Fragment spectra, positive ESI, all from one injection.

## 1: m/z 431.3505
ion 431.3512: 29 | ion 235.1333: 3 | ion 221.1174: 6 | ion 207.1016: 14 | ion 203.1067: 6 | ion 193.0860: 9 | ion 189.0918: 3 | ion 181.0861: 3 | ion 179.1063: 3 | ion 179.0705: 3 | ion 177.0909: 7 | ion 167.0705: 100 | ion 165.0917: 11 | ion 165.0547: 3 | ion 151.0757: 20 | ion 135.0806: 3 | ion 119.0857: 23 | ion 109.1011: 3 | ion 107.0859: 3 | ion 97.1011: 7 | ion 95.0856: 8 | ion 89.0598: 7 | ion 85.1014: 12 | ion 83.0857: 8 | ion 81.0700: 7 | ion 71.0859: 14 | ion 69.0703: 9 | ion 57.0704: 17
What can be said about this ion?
Likely formula C28H46O3 ([M+H]+, ion C28H47O3+). RT 6.6 min.
Possible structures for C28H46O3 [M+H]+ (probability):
0.25 CC(=CCC1=C(O)C(C)=C(C)C(=O)C1=O)CCCC(C)CCCC(C)CCCC(C)C
0.19 CC1=C(C)C2=C(CCC(C)(CCCC(C)CCCC(C)CCCC(C)C)O2)C(=O)C1=O
0.03 2-hexadecyl-2,7,8-trimethyl-3,4-dihydrochromene-5,6-dione, CCCCCCCCCCCCCCCCC1(C)CCC2=C(O1)C(C)=C(C)C(=O)C2=O
0.53 something else

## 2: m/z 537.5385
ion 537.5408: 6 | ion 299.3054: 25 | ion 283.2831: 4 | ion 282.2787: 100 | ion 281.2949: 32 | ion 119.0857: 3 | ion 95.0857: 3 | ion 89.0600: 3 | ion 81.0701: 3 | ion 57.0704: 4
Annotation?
[M+H]+ of C34H68N2O2; probably N-[2-(hexadecanoylamino)ethyl]hexadecanamide, CCCCCCCCCCCCCCCC(=O)NCCNC(=O)CCCCCCCCCCCCCCC or a near isomer. Likely class: Fatty Acyls. RT 6.6 min.
Possible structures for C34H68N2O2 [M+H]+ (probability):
0.71 N-[2-(hexadecanoylamino)ethyl]hexadecanamide, CCCCCCCCCCCCCCCC(=O)NCCNC(=O)CCCCCCCCCCCCCCC
0.04 2-hexyl-N-[2-(2-hexyldecanoylamino)ethyl]decanamide, CCCCCCCCC(CCCCCC)C(=O)NCCNC(=O)C(CCCCCC)CCCCCCCC
0.25 something else

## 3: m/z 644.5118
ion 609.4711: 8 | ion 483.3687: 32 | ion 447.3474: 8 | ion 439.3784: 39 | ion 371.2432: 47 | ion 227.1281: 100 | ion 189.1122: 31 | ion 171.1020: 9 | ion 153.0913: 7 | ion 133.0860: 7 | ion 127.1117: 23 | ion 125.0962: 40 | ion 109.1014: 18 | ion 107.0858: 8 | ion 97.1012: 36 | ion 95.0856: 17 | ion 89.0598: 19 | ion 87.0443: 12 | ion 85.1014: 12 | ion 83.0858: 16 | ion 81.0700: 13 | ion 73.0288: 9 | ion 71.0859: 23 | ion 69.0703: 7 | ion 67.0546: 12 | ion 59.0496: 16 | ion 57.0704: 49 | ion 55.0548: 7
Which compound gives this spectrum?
Likely formula C36H66O8 ([M+NH4]+, ion C36H70NO8+). Likely class: Glycerolipids. RT 6.6 min.

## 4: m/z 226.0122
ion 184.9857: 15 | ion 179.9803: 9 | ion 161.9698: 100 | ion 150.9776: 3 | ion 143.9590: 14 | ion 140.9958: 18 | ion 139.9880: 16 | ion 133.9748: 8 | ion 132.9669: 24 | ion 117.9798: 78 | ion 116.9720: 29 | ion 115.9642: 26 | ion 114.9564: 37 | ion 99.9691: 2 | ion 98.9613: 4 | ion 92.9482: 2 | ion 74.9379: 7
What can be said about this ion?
Likely inorganic or metal-containing ion. RT 6.6 min.

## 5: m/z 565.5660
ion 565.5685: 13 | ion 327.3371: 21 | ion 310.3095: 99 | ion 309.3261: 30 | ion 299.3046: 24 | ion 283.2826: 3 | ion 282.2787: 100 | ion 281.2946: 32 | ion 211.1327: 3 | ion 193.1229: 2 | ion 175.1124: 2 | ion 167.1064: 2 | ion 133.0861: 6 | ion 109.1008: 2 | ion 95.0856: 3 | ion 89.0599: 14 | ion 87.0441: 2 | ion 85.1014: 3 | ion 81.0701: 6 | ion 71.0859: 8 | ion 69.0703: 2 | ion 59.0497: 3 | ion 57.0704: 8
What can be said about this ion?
[M+H]+ of C36H72N2O2; probably N-[2-(hexadecanoylamino)ethyl]octadecanamide, CCCCCCCCCCCCCCCCCC(=O)NCCNC(=O)CCCCCCCCCCCCCCC or a near isomer. RT 6.6 min.
Possible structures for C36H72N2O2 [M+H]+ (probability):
0.72 N-[2-(hexadecanoylamino)ethyl]octadecanamide, CCCCCCCCCCCCCCCCCC(=O)NCCNC(=O)CCCCCCCCCCCCCCC
0.28 something else

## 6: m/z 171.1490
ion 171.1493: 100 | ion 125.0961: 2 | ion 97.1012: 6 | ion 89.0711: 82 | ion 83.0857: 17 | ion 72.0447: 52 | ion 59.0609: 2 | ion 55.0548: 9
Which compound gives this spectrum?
Likely formula C9H18N2O ([M+H]+, ion C9H19N2O+). RT 6.6 min.
Possible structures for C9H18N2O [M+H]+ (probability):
0.28 3-Cyclohexyl-1,1-dimethylurea, CN(C)C(=O)NC1CCCCC1
0.72 something else

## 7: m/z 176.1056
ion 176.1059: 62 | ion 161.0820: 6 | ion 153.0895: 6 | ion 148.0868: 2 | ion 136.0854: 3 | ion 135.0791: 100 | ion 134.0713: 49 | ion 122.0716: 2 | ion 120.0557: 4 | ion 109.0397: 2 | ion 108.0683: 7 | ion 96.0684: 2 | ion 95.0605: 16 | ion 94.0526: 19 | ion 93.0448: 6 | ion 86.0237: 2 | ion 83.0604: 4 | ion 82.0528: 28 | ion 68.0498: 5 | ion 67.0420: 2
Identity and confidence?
Ion formula probably C9H15NNaO+. Another ion of the same compound would help confirm this. RT 6.6 min.

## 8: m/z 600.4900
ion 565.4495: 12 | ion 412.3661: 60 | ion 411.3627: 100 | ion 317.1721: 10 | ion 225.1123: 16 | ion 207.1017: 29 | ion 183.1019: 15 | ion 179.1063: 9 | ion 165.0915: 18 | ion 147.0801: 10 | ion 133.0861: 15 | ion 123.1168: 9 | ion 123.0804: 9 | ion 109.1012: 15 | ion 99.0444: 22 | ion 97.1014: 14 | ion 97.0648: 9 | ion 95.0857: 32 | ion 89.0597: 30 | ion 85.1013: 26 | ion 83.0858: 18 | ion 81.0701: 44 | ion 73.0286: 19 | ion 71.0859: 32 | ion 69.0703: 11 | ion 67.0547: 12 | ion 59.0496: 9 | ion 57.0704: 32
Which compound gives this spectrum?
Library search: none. No formula scored well. Low-mass fragments fit 95.0857 C7H11+, 89.0597 C4H9O2+, 81.0701 C6H9+, 71.0859 C5H11+, 57.0704 C4H9+. RT 6.6 min.

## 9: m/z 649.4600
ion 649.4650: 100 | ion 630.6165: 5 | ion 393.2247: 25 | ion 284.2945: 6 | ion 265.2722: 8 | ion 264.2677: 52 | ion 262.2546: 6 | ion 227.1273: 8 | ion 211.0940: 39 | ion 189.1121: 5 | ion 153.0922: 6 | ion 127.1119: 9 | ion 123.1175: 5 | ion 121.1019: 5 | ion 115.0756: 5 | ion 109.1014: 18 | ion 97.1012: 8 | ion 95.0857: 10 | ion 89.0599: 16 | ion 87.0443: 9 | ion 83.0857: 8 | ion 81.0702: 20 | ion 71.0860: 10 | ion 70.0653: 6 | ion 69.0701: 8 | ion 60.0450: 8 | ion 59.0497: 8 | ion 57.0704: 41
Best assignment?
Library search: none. No formula scored well. Low-mass fragments fit 109.1014 C8H13+, 95.0857 C7H11+, 89.0599 C4H9O2+, 81.0702 C6H9+, 57.0704 C4H9+. RT 6.6 min.

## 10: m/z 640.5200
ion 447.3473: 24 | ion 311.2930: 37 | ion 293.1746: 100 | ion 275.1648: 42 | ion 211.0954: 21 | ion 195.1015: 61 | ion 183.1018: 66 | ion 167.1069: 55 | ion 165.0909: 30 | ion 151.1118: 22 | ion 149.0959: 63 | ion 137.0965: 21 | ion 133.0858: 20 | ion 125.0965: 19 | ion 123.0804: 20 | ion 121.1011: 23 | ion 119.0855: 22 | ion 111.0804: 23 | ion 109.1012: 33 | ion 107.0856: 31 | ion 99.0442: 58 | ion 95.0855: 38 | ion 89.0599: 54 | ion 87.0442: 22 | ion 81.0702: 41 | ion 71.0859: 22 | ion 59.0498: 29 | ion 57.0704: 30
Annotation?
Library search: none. No formula scored well. Low-mass fragments fit 109.1012 C8H13+, 99.0442 C5H7O2+, 95.0855 C7H11+, 89.0599 C4H9O2+, 81.0702 C6H9+. RT 6.6 min.

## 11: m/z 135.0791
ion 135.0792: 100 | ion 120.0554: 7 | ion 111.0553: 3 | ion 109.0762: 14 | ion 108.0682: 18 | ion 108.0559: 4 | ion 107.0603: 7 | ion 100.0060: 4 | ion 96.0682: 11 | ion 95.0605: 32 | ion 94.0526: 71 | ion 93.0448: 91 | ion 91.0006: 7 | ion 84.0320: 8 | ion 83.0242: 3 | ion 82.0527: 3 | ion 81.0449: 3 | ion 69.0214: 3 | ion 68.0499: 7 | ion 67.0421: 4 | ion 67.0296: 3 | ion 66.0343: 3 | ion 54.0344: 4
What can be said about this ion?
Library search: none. No formula scored well. Losses from the precursor: HCN to 108.0682. Low-mass fragments fit 120.0554 C6H6N3+, 107.0603 C6H7N2+, 95.0605 C5H7N2+, 93.0448 C5H5N2+, 68.0499 C4H6N+. RT 6.7 min.

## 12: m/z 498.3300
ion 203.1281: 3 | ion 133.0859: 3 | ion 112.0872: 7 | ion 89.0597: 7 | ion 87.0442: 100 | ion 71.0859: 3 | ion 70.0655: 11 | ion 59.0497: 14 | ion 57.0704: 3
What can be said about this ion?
Ion formula probably C23H48NO10+. A better scan would help confirm this. RT 6.7 min.
Possible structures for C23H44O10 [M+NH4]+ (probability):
0.11 CC(COC(C)COC(C)COC(C)COC(C)COC(C)COC(C)COC=O)OC=O (in silico)
0.89 something else

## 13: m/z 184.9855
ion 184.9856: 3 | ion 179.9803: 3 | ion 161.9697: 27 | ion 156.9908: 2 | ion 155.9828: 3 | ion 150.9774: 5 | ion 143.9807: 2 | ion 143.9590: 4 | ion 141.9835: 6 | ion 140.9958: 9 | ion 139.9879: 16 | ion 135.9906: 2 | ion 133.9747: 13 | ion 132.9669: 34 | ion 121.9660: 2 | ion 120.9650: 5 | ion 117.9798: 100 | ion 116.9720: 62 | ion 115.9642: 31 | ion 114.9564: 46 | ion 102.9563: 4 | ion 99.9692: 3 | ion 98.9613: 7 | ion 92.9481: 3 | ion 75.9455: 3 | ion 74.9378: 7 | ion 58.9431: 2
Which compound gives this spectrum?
Likely inorganic or metal-containing ion. RT 6.7 min.

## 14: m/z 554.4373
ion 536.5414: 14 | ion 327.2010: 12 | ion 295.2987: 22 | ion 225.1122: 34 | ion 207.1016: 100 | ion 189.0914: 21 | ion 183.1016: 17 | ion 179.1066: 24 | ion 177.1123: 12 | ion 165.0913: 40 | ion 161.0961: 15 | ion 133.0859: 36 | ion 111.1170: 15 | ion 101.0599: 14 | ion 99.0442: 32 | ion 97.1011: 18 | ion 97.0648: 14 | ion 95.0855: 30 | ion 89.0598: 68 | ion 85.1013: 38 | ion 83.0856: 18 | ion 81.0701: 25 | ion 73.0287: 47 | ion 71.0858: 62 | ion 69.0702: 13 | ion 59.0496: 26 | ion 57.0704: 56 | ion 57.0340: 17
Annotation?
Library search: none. No formula scored well. Low-mass fragments fit 89.0598 C4H9O2+, 85.1013 C6H13+, 73.0287 C3H5O2+, 71.0858 C5H11+, 57.0704 C4H9+. RT 6.7 min.

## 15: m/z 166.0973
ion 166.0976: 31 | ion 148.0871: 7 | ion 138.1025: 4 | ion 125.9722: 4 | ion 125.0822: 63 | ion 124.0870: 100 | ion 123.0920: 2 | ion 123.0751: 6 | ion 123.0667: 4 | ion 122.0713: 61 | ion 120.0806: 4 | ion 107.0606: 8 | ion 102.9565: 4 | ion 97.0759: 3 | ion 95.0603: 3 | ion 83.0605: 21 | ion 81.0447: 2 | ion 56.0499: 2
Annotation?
Likely formula C8H11N3O ([M+H]+, ion C8H12N3O+). RT 6.7 min.
Possible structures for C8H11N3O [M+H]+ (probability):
0.05 N-[(2-methylpyrimidin-4-yl)methyl]acetamide, CC(=O)NCc1ccnc(C)n1
0.05 CC(=O)Cc1cnc(C)nc1N (in silico)
0.03 Cc1ncc(CCC=O)c(N)n1 (in silico)
0.87 something else

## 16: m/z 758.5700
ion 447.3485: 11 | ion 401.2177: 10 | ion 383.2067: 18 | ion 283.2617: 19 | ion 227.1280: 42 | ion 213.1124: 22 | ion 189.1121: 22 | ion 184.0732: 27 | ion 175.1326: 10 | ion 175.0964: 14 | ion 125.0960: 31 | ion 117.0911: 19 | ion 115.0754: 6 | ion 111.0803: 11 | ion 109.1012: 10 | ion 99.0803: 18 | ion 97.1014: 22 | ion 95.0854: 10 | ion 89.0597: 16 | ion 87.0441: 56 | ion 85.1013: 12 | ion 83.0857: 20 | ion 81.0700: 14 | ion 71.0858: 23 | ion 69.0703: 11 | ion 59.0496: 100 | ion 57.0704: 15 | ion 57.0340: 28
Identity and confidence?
Likely formula C42H80NO8P ([M+H]+, ion C42H81NO8P+). Likely class: Glycerophospholipids. A better scan would help confirm this. RT 6.7 min.

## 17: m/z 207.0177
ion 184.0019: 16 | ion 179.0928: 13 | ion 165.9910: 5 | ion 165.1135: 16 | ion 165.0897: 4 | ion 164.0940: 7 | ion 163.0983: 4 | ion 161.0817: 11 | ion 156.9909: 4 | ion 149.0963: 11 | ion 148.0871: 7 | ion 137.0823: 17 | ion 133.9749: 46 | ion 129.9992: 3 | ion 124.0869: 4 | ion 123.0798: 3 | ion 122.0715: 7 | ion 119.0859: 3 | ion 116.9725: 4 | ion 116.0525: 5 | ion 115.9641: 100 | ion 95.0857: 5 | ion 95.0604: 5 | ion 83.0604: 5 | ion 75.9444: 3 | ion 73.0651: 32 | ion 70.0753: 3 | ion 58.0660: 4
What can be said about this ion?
Likely inorganic or metal-containing ion. A better scan would help confirm this. RT 6.7 min.

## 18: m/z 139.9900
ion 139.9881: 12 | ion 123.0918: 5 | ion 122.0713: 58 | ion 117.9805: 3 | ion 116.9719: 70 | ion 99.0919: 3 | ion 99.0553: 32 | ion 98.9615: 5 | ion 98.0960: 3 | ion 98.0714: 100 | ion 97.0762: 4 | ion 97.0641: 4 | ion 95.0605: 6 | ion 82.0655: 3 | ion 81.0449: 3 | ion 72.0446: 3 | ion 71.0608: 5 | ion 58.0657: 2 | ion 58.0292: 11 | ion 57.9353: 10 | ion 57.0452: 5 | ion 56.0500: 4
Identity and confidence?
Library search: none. No formula scored well. RT 6.7 min.

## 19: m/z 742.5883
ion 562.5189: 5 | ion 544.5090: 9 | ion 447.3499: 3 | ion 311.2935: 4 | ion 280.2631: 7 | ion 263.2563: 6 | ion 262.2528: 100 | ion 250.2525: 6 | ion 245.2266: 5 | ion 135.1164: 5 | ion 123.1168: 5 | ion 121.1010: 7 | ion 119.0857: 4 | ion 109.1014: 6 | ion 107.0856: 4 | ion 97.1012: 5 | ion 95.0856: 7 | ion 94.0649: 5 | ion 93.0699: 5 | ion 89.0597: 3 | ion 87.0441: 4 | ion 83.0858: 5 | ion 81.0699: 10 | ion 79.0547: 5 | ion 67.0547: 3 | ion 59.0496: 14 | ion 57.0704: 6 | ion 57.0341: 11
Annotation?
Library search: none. No formula scored well. Low-mass fragments fit 95.0856 C7H11+, 81.0699 C6H9+, 59.0496 C3H7O+, 57.0704 C4H9+, 57.0341 C3H5O+. RT 6.7 min.

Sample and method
Source: Homo sapiens
Mass spectrometer: Q Exactive
Sample: clinical group: healthy; method: C18 positive ESI, Q Exactive; extract: ethanol-water (9:1); material: anal region
Data set: Amerindians UrbanizationGradient
Tags: feces, urine, skin, urban
